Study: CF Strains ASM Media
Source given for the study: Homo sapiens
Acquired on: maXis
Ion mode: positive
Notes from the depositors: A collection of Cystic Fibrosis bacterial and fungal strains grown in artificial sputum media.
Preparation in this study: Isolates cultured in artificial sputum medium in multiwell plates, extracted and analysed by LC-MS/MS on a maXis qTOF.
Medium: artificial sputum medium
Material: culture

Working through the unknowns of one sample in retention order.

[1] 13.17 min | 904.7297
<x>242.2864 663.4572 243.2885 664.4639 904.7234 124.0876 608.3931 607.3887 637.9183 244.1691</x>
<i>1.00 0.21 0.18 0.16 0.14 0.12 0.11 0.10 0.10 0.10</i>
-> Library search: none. No confident formula.

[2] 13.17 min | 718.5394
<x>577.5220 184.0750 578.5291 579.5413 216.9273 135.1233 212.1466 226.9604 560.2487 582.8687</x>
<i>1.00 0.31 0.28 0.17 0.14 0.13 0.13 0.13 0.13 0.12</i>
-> Composition C39H77NO8P+; not identified further.

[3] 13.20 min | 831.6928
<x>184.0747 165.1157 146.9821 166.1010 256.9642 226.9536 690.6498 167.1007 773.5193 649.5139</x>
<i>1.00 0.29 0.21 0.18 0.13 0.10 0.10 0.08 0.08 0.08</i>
<ann>"" "" "" "" "" "" "C41H89NO4P+" "" "" "C36H74O7P+"</ann>
-> Best ion formula, uncertain: C47H96N2O7P+.
